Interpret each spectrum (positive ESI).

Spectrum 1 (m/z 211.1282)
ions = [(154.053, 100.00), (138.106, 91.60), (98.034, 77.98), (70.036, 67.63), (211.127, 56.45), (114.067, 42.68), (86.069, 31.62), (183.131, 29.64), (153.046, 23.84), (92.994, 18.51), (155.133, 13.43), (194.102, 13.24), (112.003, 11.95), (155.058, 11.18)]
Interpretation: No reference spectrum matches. No formula scored well. Neutral losses: NH3 to 194.102. Elutes at 221 s.

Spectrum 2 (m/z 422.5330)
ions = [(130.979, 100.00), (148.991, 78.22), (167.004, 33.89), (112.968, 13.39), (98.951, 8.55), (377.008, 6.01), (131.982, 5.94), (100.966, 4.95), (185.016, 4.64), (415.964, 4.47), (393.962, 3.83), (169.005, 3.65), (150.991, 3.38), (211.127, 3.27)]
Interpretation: Likely inorganic or metal-containing ion. Elutes at 224 s.

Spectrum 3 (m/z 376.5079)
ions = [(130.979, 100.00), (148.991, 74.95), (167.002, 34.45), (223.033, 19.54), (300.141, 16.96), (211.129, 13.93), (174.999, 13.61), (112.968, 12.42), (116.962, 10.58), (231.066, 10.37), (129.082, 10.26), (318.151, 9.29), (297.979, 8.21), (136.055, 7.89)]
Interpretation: Likely inorganic or metal-containing ion. This scan alone may not settle the call. Elutes at 226 s.

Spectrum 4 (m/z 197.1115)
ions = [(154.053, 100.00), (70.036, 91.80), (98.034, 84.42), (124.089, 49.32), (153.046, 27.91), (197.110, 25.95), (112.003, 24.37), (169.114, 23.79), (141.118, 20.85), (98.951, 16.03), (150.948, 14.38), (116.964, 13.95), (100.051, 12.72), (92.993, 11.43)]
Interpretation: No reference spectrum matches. No formula scored well. Elutes at 237 s.

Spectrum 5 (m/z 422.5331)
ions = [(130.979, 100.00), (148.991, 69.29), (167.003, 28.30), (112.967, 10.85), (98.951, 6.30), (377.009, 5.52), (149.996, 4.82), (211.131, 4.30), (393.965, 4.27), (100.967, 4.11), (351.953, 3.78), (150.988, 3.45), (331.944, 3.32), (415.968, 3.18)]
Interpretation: Likely inorganic or metal-containing ion. Elutes at 259 s.

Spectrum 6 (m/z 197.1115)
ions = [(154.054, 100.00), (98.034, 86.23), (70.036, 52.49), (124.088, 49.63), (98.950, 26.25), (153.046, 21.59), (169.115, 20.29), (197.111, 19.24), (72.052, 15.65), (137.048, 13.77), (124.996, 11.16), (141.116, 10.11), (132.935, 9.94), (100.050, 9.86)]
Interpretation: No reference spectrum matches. No formula scored well. Elutes at 269 s.

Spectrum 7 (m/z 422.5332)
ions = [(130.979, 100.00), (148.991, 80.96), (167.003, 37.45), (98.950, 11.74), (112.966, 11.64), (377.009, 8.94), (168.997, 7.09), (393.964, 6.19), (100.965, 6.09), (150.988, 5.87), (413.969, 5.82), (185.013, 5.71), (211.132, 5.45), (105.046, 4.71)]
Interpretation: Likely inorganic or metal-containing ion. Elutes at 299 s.

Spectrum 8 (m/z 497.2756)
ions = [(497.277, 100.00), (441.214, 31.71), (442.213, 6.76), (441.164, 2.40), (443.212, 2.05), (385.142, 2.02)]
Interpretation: Ion formula probably C26H34N8NaO+. This scan alone may not settle the call. Elutes at 341 s.

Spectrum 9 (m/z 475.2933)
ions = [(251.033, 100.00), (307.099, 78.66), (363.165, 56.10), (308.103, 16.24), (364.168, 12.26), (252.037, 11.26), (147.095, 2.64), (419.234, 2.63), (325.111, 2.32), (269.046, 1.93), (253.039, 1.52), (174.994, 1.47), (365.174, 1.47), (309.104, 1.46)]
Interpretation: Ion formula probably C26H35N8O+. This ion alone may not settle the call. Elutes at 343 s.

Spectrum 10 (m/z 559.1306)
ions = [(559.130, 100.00, "precursor"), (301.200, 7.03), (557.414, 3.25), (225.045, 2.95), (357.061, 2.83), (358.060, 2.67, "C20H14ClNNaO2+"), (301.056, 2.58, "C16H14ClN2S+"), (227.021, 2.25)]
Interpretation: Ion formula probably C26H25ClN6NaO3S+. This scan alone may not settle the call. Elutes at 372 s.
Candidates for C26H25ClN6O3S [M+Na]+, with the chance of each: N#CCCN(C1CCCC1)S(=O)(=O)c1ccc(Nc2ncc3c(n2)-c2ccc(Cl)cc2NC(=O)C3)cc1: 0.08; [C-]#[N+]CCN(C1CCCC1)S(=O)(=O)c1ccc(Nc2ncc3c(n2)-c2ccc(Cl)cc2NC(=O)C3)cc1: 0.03; not listed: 0.89

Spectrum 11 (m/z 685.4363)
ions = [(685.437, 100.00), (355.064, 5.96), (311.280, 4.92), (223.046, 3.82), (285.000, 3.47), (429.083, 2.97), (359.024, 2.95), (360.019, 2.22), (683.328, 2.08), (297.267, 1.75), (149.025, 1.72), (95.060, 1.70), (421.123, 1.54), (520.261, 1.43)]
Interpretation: The ion is C42H63NaO4P+. This ion alone may not settle the call. Elutes at 415 s.

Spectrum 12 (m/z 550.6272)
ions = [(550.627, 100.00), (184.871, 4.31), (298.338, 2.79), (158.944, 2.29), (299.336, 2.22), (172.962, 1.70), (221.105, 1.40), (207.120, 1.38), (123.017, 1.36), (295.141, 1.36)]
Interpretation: Likely inorganic or metal-containing ion. This scan alone may not settle the call. Elutes at 438 s.

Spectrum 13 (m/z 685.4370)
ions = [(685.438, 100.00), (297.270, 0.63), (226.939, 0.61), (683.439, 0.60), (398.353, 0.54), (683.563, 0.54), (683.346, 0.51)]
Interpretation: Ion formula probably C37H67O7P2+. This scan alone may not settle the call. Elutes at 439 s.

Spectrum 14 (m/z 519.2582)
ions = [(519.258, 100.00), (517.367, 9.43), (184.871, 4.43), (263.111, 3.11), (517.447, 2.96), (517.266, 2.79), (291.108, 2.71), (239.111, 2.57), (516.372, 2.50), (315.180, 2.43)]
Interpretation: Ion formula probably C27H34F3N4O3+. This scan alone may not settle the call. Elutes at 446 s.

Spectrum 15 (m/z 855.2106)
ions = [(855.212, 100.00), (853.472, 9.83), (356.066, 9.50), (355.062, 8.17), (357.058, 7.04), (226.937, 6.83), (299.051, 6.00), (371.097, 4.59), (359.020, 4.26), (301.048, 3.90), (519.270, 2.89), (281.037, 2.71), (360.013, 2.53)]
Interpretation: Ion formula probably C42H40NaO18+. This scan alone may not settle the call. Elutes at 457 s.

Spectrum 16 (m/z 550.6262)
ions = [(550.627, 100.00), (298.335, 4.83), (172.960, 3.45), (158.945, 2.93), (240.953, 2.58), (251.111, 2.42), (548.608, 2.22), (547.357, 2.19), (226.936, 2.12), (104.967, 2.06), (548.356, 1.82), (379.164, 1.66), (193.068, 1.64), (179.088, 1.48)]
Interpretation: Likely inorganic or metal-containing ion. This scan alone may not settle the call. Elutes at 474 s.

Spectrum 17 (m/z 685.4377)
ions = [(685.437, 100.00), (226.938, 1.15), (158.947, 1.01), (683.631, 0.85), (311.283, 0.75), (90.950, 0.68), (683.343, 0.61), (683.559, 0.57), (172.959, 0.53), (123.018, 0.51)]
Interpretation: The ion is C42H63NaO4P+. This ion alone may not settle the call. Elutes at 475 s.

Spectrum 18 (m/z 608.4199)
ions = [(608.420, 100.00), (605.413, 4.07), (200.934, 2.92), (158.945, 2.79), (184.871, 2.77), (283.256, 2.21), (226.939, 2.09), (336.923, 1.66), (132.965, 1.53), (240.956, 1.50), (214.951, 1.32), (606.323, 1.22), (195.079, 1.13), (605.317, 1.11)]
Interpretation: Ion formula probably C31H64NO6P2+. This scan alone may not settle the call. Elutes at 475 s.

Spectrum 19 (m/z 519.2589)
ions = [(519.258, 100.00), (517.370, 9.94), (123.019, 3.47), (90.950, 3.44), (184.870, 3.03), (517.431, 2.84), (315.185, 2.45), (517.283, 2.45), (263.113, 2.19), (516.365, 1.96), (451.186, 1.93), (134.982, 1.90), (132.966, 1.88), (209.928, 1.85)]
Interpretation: Ion formula probably C27H34F3N4O3+. This scan alone may not settle the call. Elutes at 483 s.

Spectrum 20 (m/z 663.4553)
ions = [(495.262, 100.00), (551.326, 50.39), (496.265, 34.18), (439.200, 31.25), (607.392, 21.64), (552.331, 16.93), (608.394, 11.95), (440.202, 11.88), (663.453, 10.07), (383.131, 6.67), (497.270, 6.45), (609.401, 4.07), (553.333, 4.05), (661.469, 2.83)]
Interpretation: The ion is C42H64O4P+. This scan alone may not settle the call. Elutes at 505 s.

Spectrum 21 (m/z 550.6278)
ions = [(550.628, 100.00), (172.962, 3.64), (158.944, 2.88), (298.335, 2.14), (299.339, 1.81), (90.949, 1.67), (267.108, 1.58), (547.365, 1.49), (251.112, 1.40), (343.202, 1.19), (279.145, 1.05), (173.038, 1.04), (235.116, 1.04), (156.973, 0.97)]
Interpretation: Likely inorganic or metal-containing ion. This scan alone may not settle the call. Elutes at 516 s.

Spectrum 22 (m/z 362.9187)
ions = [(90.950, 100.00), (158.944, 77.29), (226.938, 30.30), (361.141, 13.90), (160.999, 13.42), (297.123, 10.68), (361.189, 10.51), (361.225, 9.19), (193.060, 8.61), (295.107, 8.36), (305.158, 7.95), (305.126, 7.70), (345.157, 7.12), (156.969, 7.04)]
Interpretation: Likely inorganic or metal-containing ion. Elutes at 518 s.

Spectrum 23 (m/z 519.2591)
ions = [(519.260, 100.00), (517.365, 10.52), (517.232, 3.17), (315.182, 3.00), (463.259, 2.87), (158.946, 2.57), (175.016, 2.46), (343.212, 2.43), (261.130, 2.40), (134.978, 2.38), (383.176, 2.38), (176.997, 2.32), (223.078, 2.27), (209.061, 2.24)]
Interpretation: The ion is C27H34F3N4O3+. This scan alone may not settle the call. Elutes at 525 s.

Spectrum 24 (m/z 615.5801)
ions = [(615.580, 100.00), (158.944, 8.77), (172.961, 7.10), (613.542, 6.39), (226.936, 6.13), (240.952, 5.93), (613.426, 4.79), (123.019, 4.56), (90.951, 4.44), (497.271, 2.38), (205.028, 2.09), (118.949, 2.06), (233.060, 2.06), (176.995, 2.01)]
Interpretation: Ion formula probably C38H76N2NaO2+. This scan alone may not settle the call. Elutes at 529 s.

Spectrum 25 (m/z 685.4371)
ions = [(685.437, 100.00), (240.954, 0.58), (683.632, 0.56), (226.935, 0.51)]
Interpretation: The ion is C42H63NaO4P+. This ion alone may not settle the call. Elutes at 533 s.

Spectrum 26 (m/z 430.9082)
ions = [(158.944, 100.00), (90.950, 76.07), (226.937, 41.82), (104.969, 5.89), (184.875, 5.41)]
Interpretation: Likely inorganic or metal-containing ion. Elutes at 558 s.

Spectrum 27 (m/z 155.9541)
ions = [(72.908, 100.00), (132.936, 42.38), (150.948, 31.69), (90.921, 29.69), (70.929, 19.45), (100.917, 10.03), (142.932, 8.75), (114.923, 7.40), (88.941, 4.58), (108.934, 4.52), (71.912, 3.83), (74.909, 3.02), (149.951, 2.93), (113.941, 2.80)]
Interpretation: Likely inorganic or metal-containing ion. Elutes at 568 s.

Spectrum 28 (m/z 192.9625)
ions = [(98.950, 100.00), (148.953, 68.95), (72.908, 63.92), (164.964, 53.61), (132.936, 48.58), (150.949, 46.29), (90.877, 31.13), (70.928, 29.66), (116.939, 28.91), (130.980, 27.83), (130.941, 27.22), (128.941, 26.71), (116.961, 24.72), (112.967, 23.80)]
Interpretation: Likely inorganic or metal-containing ion. Elutes at 569 s.

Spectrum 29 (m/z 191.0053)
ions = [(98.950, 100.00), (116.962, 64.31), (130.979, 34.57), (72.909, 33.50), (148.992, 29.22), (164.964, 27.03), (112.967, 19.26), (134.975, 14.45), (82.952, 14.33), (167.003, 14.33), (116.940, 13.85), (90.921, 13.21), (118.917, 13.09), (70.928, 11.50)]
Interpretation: Likely inorganic or metal-containing ion. Elutes at 570 s.

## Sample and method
Organism listed for the study: Skin microbe isolates
Mass spectrometer: impact HD
Sample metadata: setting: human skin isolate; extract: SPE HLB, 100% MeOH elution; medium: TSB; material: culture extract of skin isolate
Title: Human Skin Microbiome Isolates
MassIVE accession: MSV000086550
